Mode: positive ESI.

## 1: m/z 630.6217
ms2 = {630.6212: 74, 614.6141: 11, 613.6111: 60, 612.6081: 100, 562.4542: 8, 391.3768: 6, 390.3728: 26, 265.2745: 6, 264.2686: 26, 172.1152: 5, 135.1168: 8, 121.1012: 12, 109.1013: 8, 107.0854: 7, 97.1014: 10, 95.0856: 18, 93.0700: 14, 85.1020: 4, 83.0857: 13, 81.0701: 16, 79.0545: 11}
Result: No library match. No confident formula. By mass alone: 135.1168 C10H15+, 121.1012 C9H13+, 109.1013 C8H13+, 107.0854 C8H11+, 97.1014 C7H13+, 95.0856 C7H11+, 93.0700 C7H9+, 83.0857 C6H11+, 81.0701 C6H9+, 79.0545 C6H7+. RT = 9.9 min

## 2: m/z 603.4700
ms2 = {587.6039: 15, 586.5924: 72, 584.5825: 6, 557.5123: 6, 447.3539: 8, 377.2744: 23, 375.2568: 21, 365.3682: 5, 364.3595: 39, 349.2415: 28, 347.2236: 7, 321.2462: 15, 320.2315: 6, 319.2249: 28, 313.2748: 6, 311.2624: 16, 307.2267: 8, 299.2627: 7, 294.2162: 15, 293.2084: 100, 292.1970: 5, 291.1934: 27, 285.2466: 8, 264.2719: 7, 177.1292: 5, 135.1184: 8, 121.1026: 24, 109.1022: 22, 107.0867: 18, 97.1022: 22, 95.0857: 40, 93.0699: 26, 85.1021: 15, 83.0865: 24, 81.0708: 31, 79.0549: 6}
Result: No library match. No confident formula. By mass alone: 109.1022 C8H13+, 97.1022 C7H13+, 95.0857 C7H11+, 93.0699 C7H9+, 85.1021 C6H13+, 83.0865 C6H11+, 81.0708 C6H9+, 79.0549 C6H7+. RT = 9.1 min

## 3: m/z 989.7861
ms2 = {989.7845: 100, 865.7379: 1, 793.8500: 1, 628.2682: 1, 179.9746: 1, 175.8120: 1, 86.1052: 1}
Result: Tentative composition C54H110NaO13+. This ion alone may not settle the call. RT = 9.9 min

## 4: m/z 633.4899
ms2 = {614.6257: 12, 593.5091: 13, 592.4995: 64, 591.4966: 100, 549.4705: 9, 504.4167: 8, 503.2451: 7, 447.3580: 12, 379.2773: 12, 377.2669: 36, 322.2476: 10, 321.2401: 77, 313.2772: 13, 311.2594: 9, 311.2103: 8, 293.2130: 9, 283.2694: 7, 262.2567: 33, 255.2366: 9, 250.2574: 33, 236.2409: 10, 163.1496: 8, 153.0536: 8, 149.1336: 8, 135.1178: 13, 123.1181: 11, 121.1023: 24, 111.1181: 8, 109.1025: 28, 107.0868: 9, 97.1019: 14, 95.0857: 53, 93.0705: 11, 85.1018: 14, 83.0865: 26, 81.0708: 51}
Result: Tentative composition C37H70KO5+. This ion alone may not settle the call. RT = 9.8 min

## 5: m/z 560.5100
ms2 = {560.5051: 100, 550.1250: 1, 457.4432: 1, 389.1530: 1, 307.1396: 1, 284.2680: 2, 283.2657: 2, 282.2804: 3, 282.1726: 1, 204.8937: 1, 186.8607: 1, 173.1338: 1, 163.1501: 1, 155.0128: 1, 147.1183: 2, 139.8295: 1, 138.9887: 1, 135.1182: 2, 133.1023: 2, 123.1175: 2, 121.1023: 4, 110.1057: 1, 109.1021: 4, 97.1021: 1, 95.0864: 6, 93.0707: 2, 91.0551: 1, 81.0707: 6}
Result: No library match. No confident formula. By mass alone: 123.1175 C9H15+, 109.1021 C8H13+, 97.1021 C7H13+, 95.0864 C7H11+, 93.0707 C7H9+, 91.0551 C7H7+, 81.0707 C6H9+. RT = 9.3 min

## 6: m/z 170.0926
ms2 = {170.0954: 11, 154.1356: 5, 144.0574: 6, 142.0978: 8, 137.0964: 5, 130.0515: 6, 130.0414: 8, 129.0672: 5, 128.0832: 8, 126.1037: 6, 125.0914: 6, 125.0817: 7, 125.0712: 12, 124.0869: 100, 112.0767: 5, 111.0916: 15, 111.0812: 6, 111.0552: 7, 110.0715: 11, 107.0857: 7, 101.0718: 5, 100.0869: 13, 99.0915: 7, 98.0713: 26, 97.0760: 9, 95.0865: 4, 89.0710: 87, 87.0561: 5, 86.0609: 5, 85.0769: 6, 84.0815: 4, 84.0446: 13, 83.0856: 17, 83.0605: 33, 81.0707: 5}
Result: Likely formula C7H11N3O2 ([M+H]+, ion C7H12N3O2+). Confidence 0.78. RT = 9.3 min.
Peaks:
m/z 81.0707 C6H9+ loss of CH3N3O2
m/z 83.0605 C4H7N2+ loss of C3H5NO2
m/z 83.0856 C6H11+ loss of CHN3O2
m/z 84.0446 C4H6NO+ loss of C3H6N2O
m/z 84.0815 C5H10N+ loss of C2H2N2O2
m/z 85.0769 C4H9N2+ loss of C3H3NO2
m/z 86.0609 C4H8NO+ loss of C3H4N2O
m/z 87.0561 C3H7N2O+ loss of C4H5NO
m/z 89.0710 C3H9N2O+ loss of C4H3NO
m/z 97.0760 C5H9N2+ loss of C2H3NO2
m/z 98.0713 C4H8N3+ loss of C3H4O2
m/z 99.0915 C5H11N2+ loss of C2HNO2
m/z 100.0869 C4H10N3+ loss of C3H2O2
m/z 101.0718 C4H9N2O+ loss of C3H3NO
m/z 110.0715 C5H8N3+ loss of C2H4O2
m/z 111.0552 C5H7N2O+ loss of C2H5NO
m/z 111.0916 C6H11N2+ loss of CHNO2
m/z 112.0767 C6H10NO+ loss of CH2N2O
m/z 124.0869 C6H10N3+ loss of CH2O2
m/z 125.0712 C6H9N2O+ loss of CH3NO
m/z 142.0978 C6H12N3O+ loss of CO

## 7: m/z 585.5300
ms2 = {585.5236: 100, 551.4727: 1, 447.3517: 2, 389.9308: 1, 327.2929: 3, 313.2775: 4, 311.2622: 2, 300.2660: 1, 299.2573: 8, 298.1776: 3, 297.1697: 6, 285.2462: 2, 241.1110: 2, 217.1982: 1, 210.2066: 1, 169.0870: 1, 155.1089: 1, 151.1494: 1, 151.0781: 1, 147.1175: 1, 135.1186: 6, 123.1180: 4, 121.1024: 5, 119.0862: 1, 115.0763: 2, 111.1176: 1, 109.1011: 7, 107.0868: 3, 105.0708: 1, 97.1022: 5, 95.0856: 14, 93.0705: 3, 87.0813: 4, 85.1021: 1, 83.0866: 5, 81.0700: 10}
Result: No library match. No confident formula. By mass alone: 169.0870 C9H13O3+, 147.1175 C11H15+, 119.0862 C9H11+, 115.0763 C6H11O2+, 111.1176 C8H15+, 109.1011 C8H13+, 105.0708 C8H9+, 97.1022 C7H13+, 95.0856 C7H11+, 93.0705 C7H9+, 87.0813 C5H11O+, 85.1021 C6H13+, 83.0866 C6H11+, 81.0700 C6H9+. RT = 9.2 min

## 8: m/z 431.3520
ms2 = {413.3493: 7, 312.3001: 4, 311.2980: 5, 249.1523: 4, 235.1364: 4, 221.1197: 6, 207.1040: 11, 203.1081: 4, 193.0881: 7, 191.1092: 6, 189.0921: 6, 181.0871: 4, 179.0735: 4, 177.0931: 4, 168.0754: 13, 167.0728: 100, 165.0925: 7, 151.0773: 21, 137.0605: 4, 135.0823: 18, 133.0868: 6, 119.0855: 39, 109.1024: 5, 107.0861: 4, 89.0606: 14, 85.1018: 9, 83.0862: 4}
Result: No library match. No confident formula. By mass alone: 133.0868 C6H13O3+, 119.0855 C9H11+, 89.0606 C4H9O2+, 85.1018 C6H13+. RT = 9.1 min

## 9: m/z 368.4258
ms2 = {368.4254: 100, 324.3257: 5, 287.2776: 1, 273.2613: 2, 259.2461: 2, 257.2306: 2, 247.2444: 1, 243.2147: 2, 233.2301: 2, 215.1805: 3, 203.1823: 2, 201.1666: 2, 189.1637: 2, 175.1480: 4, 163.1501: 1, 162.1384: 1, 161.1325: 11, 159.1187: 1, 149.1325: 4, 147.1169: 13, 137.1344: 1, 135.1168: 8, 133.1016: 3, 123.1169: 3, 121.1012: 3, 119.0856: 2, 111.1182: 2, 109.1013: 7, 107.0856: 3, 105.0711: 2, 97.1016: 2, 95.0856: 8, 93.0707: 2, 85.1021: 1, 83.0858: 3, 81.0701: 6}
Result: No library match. Tentative formulas, best first: C25H54N+ (score 0.53, explains 84%). Under C25H54N+: fragment formulas: 97.1016 C7H13+, 85.1021 C6H13+, 83.0858 C6H11+. RT = 10.0 min

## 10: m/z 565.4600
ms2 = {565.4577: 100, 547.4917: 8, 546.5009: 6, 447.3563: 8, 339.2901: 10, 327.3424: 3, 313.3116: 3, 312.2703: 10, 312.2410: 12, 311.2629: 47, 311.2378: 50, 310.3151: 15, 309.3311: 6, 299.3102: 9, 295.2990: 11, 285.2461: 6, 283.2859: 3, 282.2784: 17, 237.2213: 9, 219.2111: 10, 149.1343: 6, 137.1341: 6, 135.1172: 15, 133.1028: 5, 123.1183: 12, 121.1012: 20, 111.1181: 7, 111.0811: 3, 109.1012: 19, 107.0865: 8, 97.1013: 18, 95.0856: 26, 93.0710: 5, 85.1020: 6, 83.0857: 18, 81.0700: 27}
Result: Tentative composition C36H62NaO3+. This ion alone may not settle the call. Confidence 0.51. RT = 10.0 min.
Peaks:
m/z 81.0700 C6H9+
m/z 83.0857 C6H11+
m/z 85.1020 C6H13+
m/z 95.0856 C7H11+
m/z 97.1013 C7H13+
m/z 107.0865 C8H11+
m/z 109.1012 C8H13+
m/z 111.0811 C7H11O+
m/z 121.1012 C9H13+
m/z 135.1172 C10H15+
m/z 219.2111 C16H27+
m/z 237.2213 C16H29O+
m/z 295.2990 C20H39O+
m/z 311.2378 C22H31O+
m/z 313.3116 C20H41O2+
m/z 339.2901 C21H39O3+
m/z 565.4577 precursor

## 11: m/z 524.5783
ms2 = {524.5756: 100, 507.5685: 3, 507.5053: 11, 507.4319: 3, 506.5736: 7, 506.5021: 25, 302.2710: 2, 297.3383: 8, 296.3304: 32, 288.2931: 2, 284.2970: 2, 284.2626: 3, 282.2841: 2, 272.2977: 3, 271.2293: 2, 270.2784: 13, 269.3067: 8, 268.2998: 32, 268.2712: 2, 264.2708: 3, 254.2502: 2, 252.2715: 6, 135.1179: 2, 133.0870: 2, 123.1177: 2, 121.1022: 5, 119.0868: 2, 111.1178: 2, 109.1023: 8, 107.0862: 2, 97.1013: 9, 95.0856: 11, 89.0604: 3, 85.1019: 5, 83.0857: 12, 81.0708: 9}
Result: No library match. No confident formula. By mass alone: 135.1179 C10H15+, 133.0870 C6H13O3+, 123.1177 C9H15+, 121.1022 C9H13+, 111.1178 C8H15+, 107.0862 C8H11+, 97.1013 C7H13+, 95.0856 C7H11+, 89.0604 C4H9O2+, 85.1019 C6H13+, 83.0857 C6H11+, 81.0708 C6H9+. RT = 9.5 min

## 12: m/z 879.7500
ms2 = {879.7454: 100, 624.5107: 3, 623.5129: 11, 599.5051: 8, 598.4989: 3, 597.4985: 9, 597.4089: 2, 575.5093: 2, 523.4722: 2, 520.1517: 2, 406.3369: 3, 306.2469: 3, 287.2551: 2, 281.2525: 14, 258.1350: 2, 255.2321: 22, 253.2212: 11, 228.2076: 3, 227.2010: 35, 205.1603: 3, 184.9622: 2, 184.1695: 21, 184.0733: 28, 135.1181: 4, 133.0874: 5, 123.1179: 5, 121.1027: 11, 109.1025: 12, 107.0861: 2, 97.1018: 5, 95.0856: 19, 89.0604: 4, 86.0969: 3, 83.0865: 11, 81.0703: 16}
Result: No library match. No confident formula. By mass alone: 123.1179 C9H15+, 107.0861 C8H11+, 97.1018 C7H13+, 95.0856 C7H11+, 89.0604 C4H9O2+, 86.0969 C5H12N+, 83.0865 C6H11+, 81.0703 C6H9+. RT = 9.2 min

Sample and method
The study covers: Homo sapiens, Propionibacterium acnes
MS platform: Q Exactive
Preparation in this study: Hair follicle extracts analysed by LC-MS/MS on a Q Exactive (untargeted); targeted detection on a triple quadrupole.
Data set: hair follicles propimycin detection
